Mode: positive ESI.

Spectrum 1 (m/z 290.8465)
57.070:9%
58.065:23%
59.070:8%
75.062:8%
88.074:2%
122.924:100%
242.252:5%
By mass alone: 58.065 C3H8N+, 57.070 C4H9+. Observed at 655 s.

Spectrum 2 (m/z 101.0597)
43.017:27% "C2H3O+ (loss of C3H6O)"
44.050:30%
45.034:56% "C2H5O+ (loss of C3H4O)"
53.039:14% "C4H5+ (loss of CH4O2)"
55.054:100% "C4H7+ (loss of CH2O2)"
58.063:2%
59.050:69% "C3H7O+ (loss of C2H2O)"
59.062:88%
80.972:39%
C5H9O2+; most likely C5H8O2 as [M+H]+. No structure assigned. Observed at 640 s.
Ranked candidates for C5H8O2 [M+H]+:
- 5-valerolactone, O=C1CCCCO1 0.33
- Tiglic acid, CC=C(C)C(=O)O 0.12
- Gamma-Valerolactone, CC1CCC(=O)O1 0.10
- 3,3-Dimethylacrylic acid, CC(C)=CC(=O)O 0.08
- Acetylacetone, CC(=O)CC(C)=O 0.05
- something else 0.32

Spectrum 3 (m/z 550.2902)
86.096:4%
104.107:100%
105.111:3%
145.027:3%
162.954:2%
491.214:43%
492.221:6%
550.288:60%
Precursor loses C3H9N to 491.214. By mass alone: 104.107 C5H14NO+. Possible markers: 104.107 (choline). Observed at 638 s.

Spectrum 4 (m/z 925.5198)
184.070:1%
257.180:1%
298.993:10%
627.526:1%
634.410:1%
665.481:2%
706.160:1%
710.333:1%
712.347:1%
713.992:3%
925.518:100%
Tentatively the lipid PI 38:4 (C47H83O13P, [M+K]+). Observed at 679 s.

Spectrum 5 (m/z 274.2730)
44.050:21% "C2H6N+"
58.066:7% "C3H8N+"
60.081:22% "C3H10N+"
88.074:36% "C4H10NO+"
106.084:43%
112.894:19%
114.893:18%
155.086:2%
218.755:5%
256.262:39% "C16H34NO+ (loss of H2O)"
257.112:15%
274.273:100% "C16H36NO2+ (precursor)"
C16H36NO2+; most likely C16H35NO2 as [M+H]+. No structure assigned. Observed at 671 s.
Ranked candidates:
- Lauryldiethanolamine, CCCCCCCCCCCCN(CCO)CCO as [M+H]+ 0.31
- Palmitic acid, CCCCCCCCCCCCCCCC(=O)O as [M+NH4]+ 0.03
- something else 0.66

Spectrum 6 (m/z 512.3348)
86.097:4% "C5H12N+"
89.059:2%
104.107:66% "C5H14NO+"
105.109:7%
112.897:28%
124.997:5%
184.073:67% "C5H15NO4P+"
196.857:4%
250.109:2%
258.101:2%
260.760:29%
266.749:4%
270.786:7%
280.822:5%
344.719:2%
494.322:13% "C24H49NO7P+ (loss of H2O)"
495.326:2%
512.334:100% "C24H51NO8P+ (precursor)"
Tentatively the lipid LPC 16:0;O (C24H50NO8P, [M+H]+). A better scan would help confirm this. Observed at 649 s.

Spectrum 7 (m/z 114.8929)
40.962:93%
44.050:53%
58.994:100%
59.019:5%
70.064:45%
No confident match or formula. Observed at 668 s.

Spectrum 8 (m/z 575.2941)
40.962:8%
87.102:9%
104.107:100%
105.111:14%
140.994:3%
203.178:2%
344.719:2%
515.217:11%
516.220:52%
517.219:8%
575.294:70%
Precursor loses C3H9N to 516.220. By mass alone: 104.107 C5H14NO+. Possible markers: 104.107 (choline). Observed at 642 s.

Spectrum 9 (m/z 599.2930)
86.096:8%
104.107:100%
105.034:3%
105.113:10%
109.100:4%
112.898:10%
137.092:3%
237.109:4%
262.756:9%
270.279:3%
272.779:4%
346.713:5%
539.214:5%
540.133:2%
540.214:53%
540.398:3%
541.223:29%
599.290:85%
By mass alone: 104.107 C5H14NO+, 86.096 C5H12N+. Possible markers: 104.107 (choline). Observed at 630 s.

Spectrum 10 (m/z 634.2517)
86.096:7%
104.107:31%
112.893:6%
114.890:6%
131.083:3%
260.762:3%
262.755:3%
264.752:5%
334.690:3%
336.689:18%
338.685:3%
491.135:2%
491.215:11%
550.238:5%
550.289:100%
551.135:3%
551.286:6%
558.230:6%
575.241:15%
By mass alone: 104.107 C5H14NO+, 86.096 C5H12N+. Possible markers: 104.107 (choline). Observed at 646 s.

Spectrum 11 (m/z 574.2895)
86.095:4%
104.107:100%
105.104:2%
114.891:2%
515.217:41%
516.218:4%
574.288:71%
Precursor loses C3H9N to 515.217. By mass alone: 104.107 C5H14NO+. Possible markers: 104.107 (choline). Observed at 623 s.

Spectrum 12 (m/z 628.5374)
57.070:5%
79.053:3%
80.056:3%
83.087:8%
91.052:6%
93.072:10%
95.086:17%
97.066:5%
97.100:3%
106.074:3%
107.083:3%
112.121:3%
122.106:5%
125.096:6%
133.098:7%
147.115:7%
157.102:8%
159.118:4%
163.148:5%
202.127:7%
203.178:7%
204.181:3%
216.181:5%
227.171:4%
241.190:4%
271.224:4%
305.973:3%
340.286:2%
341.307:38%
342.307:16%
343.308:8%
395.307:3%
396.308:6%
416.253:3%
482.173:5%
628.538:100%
By mass alone: 163.148 C12H19+, 157.102 C12H13+, 97.100 C7H13+, 95.086 C7H11+, 83.087 C6H11+, 57.070 C4H9+. Observed at 676 s.

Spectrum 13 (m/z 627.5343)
57.070:12% "C4H9+"
79.053:1%
81.069:11% "C6H9+"
83.086:3% "C6H11+"
85.101:3% "C6H13+"
111.114:7%
112.896:3%
119.085:3% "C9H11+"
121.099:8%
133.098:8%
147.115:2% "C11H15+"
177.114:4%
185.134:3%
191.143:4% "C13H19O+"
201.170:1%
203.175:7%
231.213:2%
264.747:6%
269.227:9% "C20H29+"
307.970:2%
341.303:41% "C21H41O3+"
341.700:1%
342.309:4%
343.248:2%
395.311:6%
415.238:3%
417.265:1%
463.376:2% "C29H51O4+"
554.204:9%
627.534:100% "C41H71O4+ (precursor)"
Tentative composition C41H71O4+. Observed at 666 s.

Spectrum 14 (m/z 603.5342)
43.055:4% "C3H7+"
57.070:9% "C4H9+"
67.054:4% "C5H7+"
69.069:5% "C5H9+"
79.052:1%
81.071:12% "C6H9+"
83.084:2% "C6H11+"
85.098:3%
93.070:3% "C7H9+"
97.103:1%
109.096:1%
119.086:5% "C9H11+"
119.114:1%
124.121:2%
135.115:2% "C10H15+"
137.129:1%
171.113:2%
184.071:3%
245.223:4%
261.218:3%
263.746:1%
265.251:6% "C18H33O+"
267.267:3% "C18H35O+"
269.229:1%
317.062:4%
335.276:1%
338.689:3%
511.469:1% "C32H63O4+ (loss of C7H8)"
567.319:2%
603.532:100% "C39H71O4+ (precursor)"
Tentative composition C39H71O4+. Observed at 683 s.

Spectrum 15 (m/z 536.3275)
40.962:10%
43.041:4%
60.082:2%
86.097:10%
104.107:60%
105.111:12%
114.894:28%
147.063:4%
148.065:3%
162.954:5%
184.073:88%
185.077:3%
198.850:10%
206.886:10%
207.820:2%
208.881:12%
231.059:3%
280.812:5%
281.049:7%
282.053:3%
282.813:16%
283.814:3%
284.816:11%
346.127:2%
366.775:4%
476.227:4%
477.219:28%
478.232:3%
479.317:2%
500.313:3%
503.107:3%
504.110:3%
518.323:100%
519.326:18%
By mass alone: 104.107 C5H14NO+, 86.097 C5H12N+. Possible markers: 104.107 (choline). Observed at 631 s.

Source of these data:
Sample origin: Homo sapiens
Instrument: 6545 Q-TOF LC/MS
Study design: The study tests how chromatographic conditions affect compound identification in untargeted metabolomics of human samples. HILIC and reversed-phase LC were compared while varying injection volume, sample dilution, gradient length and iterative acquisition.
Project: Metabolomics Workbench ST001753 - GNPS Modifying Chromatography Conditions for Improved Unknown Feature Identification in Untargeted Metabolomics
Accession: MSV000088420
